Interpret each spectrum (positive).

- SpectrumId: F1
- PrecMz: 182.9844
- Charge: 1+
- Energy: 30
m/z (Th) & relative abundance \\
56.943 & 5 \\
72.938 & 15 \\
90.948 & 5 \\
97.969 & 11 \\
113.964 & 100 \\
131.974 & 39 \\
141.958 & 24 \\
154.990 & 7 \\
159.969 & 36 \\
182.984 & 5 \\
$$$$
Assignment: Reads as inorganic or metal-containing ion. Estimated probability 0.80. Retention 13.6 min.

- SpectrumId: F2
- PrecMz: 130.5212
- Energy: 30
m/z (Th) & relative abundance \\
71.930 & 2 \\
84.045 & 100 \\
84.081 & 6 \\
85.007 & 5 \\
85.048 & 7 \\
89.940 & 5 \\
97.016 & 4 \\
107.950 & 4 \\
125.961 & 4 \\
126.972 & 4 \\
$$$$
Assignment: Formula: undetermined. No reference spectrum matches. The spectrum may be mixed. Retention 13.6 min.

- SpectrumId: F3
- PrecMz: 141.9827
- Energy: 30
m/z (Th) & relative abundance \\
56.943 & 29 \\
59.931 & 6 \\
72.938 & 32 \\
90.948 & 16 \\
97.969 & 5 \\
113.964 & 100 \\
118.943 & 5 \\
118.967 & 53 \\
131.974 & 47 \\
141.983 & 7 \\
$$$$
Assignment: Reads as inorganic or metal-containing ion. Estimated probability 0.80. The spectrum may be mixed. Retention 13.6 min.

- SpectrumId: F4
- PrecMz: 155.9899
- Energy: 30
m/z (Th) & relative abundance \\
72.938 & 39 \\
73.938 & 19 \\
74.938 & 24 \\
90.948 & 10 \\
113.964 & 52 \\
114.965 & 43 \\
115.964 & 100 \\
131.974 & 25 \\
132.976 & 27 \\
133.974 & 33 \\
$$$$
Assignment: Reads as inorganic or metal-containing ion. Estimated probability 0.80. Retention 13.6 min.

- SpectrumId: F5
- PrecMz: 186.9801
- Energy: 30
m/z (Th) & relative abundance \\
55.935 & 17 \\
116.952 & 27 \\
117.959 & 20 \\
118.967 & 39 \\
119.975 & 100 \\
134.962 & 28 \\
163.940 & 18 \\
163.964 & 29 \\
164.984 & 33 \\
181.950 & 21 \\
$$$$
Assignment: Reads as inorganic or metal-containing ion. Estimated probability 0.80. Retention 13.6 min.

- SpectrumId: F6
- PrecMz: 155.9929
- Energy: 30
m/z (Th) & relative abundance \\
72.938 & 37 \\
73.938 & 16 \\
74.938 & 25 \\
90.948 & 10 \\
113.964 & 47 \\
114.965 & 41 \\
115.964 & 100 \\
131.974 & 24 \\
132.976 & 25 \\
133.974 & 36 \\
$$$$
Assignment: Reads as inorganic or metal-containing ion. Estimated probability 0.80. Retention 13.6 min.

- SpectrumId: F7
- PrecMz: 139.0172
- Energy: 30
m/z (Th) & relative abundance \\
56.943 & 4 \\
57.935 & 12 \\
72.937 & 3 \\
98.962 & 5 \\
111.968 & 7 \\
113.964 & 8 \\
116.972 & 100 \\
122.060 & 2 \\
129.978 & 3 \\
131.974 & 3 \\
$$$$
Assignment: Reads as inorganic or metal-containing ion. Estimated probability 0.80. The spectrum may be mixed. Retention 13.6 min.

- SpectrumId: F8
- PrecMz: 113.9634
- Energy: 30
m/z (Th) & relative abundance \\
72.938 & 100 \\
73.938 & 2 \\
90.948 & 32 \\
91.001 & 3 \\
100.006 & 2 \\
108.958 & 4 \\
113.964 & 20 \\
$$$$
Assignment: Probably not a sample metabolite as such: iron adduct ion, FeC2H4NO+. Estimated probability 0.97. Retention 13.6 min.

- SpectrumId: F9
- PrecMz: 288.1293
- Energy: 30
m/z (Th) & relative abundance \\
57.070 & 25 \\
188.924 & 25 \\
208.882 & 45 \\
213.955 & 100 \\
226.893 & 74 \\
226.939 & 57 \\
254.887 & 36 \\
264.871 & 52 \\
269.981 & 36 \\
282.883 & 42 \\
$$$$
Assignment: By mass alone: 57.070 C4H9+. Formula: undetermined. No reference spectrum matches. The spectrum may be mixed. Retention 13.6 min.

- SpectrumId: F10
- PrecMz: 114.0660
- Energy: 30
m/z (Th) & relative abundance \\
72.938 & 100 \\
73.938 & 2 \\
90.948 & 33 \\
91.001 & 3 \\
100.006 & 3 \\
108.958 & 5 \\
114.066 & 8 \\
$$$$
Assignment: Ion formula probably C4H8N3O+. Some main peaks are unassigned, so the spectrum may be mixed. The spectrum may be mixed. Retention 13.6 min.

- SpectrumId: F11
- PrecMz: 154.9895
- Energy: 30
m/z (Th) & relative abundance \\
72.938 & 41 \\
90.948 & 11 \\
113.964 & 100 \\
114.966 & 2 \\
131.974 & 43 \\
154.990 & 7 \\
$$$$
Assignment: Reads as inorganic or metal-containing ion. Estimated probability 0.80. Retention 13.6 min.

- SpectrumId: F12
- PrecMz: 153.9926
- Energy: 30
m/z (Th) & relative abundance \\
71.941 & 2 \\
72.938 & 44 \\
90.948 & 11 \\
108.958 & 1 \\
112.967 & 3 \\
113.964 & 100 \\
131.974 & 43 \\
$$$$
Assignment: Reads as inorganic or metal-containing ion. Estimated probability 0.80. Retention 13.6 min.

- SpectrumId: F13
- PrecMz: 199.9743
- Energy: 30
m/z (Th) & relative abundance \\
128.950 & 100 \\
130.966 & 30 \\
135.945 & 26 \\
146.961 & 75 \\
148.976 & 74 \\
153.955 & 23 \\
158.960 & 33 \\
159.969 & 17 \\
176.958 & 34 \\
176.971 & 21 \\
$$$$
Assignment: Reads as inorganic or metal-containing ion. Estimated probability 0.80. The spectrum may be mixed. Retention 13.7 min.

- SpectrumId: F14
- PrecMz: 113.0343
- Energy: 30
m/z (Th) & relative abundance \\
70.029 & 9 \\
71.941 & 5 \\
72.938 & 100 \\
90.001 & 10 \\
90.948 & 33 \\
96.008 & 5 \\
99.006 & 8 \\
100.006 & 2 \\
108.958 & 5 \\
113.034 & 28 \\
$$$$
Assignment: Ion formula C4H5N2O2+; adduct and structure open. A better scan would help confirm this. Some main peaks are unassigned, so the spectrum may be mixed. The spectrum may be mixed. Retention 13.7 min.

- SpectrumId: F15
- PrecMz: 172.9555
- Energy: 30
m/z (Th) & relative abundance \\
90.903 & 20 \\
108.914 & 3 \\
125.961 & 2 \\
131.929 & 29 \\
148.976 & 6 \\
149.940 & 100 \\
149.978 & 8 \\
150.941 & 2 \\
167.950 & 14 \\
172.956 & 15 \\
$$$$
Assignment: Reads as inorganic or metal-containing ion. Estimated probability 0.80. Retention 13.7 min.

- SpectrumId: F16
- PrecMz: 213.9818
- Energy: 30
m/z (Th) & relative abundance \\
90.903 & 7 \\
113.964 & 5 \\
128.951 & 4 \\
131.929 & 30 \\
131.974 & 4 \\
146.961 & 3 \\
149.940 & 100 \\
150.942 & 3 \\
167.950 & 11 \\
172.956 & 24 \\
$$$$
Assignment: Reads as inorganic or metal-containing ion. Estimated probability 0.80. Retention 13.7 min.

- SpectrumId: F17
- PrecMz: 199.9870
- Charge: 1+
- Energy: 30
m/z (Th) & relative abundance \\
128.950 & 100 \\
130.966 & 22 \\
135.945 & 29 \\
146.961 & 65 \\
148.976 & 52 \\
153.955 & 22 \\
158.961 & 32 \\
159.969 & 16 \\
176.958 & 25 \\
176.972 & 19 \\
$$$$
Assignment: Reads as inorganic or metal-containing ion. Estimated probability 0.80. Retention 13.8 min.

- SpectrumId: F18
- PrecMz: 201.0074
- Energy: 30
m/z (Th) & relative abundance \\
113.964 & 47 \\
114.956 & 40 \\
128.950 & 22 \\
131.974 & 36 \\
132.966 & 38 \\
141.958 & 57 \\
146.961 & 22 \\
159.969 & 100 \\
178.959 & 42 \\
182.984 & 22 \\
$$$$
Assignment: Reads as inorganic or metal-containing ion. Estimated probability 0.80. Retention 13.8 min.

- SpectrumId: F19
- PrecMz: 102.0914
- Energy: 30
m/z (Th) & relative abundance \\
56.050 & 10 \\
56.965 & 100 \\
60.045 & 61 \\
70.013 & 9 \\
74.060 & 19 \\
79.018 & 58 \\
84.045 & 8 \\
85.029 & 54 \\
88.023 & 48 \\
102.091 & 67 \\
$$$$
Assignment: Ion formula probably C5H12NO+. Some main peaks are unassigned, so the spectrum may be mixed. The spectrum may be mixed. Retention 13.8 min.

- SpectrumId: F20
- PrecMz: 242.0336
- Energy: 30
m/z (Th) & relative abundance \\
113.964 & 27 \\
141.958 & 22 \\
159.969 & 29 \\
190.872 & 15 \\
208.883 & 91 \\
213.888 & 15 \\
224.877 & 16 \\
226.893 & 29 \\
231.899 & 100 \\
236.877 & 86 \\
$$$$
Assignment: Reads as inorganic or metal-containing ion. Estimated probability 0.80. Retention 13.8 min.

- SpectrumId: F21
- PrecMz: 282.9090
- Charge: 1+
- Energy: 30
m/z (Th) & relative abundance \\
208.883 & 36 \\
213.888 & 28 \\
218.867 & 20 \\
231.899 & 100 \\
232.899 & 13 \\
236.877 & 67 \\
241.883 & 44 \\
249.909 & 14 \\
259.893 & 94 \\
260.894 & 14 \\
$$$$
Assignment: Reads as inorganic or metal-containing ion. Estimated probability 0.80. Retention 13.8 min.

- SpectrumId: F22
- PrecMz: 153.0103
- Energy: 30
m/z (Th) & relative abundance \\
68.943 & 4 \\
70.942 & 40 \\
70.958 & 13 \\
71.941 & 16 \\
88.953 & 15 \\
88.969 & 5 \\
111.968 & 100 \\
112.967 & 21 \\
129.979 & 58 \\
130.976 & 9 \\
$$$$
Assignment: Reads as inorganic or metal-containing ion. Estimated probability 0.80. The spectrum may be mixed. Retention 13.8 min.

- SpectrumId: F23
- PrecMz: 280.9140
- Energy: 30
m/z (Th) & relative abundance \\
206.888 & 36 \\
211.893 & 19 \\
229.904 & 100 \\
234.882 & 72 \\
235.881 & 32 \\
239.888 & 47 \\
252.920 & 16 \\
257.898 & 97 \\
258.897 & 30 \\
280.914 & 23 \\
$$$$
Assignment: Reads as inorganic or metal-containing ion. Estimated probability 0.80. Retention 13.8 min.

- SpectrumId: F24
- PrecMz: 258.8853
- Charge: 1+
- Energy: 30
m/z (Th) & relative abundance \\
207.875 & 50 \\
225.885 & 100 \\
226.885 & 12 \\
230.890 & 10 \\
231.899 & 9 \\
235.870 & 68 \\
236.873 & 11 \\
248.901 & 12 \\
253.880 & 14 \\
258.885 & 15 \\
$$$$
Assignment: Probably not a sample metabolite as such: iron adduct ion, Fe2C4H5NO5+. Estimated probability 0.76. Retention 13.8 min.

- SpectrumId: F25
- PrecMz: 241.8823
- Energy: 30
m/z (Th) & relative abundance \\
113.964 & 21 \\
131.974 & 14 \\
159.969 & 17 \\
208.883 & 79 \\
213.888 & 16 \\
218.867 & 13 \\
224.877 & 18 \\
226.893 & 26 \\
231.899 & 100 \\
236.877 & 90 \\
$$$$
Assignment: Reads as inorganic or metal-containing ion. Estimated probability 0.80. The spectrum may be mixed. Retention 13.9 min.

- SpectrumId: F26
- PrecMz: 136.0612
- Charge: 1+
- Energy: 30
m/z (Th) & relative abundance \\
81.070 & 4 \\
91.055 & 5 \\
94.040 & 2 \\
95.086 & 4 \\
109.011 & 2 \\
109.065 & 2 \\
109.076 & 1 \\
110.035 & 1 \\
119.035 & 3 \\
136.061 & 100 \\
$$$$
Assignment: Ion formula C5H6N5+; adduct and structure open. Retention 13.9 min.

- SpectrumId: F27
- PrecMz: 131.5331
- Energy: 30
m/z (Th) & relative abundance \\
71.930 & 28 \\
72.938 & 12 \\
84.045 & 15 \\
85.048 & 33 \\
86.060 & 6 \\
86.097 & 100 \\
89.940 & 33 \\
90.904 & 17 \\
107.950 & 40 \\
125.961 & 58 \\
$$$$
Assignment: Formula: undetermined. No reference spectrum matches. The spectrum may be mixed. Retention 13.9 min.

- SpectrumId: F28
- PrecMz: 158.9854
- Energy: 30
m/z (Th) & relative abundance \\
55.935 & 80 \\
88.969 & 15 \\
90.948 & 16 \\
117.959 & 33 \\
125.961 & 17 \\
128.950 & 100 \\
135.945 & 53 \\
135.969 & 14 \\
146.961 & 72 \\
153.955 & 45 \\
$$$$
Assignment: Reads as inorganic or metal-containing ion. Estimated probability 0.80. The spectrum may be mixed. Retention 13.9 min.

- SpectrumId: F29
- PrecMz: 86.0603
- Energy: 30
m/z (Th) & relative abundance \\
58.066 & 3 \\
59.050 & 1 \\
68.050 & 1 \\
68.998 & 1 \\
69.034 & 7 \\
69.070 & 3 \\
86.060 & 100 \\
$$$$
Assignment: Mass differences fit NH3 to 69.034, H2O to 68.050, CO to 58.066. By mass alone: 69.034 C4H5O+, 68.050 C4H6N+, 59.050 C3H7O+. Formula: undetermined. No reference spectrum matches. Retention 14.0 min.

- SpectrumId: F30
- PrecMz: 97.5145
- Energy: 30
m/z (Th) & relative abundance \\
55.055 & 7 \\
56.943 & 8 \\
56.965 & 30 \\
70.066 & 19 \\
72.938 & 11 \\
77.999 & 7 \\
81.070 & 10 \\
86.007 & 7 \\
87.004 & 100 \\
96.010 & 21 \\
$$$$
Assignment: Formula: undetermined. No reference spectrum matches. The spectrum may be mixed. Retention 14.0 min.

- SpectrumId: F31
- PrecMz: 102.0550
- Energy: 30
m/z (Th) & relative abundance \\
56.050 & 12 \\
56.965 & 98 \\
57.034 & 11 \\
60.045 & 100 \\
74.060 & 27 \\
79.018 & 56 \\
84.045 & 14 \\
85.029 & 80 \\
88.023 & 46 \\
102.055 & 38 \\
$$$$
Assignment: Ion formula probably C4H8NO2+. Estimated probability 0.67. The spectrum may be mixed. Retention 14.0 min.
Peaks: 56.050 C3H6N+ loss of CH2O2; 57.034 C3H5O+ loss of CH3NO; 60.045 C2H6NO+ loss of C2H2O; 74.060 C3H8NO+ loss of CO; 84.045 C4H6NO+ loss of H2O; 85.029 C4H5O2+ loss of NH3; 102.055 precursor

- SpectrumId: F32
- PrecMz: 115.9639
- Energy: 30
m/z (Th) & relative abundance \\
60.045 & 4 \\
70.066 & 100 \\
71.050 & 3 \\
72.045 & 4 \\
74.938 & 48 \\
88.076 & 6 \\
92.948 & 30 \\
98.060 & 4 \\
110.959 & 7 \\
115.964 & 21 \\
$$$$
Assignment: Formula: undetermined. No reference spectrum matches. The spectrum may be mixed. Retention 14.0 min.

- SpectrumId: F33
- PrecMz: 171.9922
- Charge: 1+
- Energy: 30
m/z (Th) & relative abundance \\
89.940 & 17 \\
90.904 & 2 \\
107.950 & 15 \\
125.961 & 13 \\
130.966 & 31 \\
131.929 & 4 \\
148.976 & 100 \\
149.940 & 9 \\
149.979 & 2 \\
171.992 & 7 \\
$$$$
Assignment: Reads as inorganic or metal-containing ion. Estimated probability 0.80. Retention 14.0 min.

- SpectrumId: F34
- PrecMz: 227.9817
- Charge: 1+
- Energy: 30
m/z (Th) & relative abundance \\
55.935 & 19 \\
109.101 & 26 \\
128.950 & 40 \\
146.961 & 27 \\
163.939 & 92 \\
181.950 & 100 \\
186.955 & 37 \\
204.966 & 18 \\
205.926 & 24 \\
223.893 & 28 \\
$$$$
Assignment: Reads as inorganic or metal-containing ion. Estimated probability 0.80. Retention 14.2 min.

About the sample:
Organism: Homo sapiens
Treatment: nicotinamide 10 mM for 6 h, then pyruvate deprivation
Material: colorectal cancer cells
Time: 72 h pyruvate deprivation
Strain: RKO
Method: positive mode, HSS T3 reversed phase
Sample: sample source: cell
Dataset: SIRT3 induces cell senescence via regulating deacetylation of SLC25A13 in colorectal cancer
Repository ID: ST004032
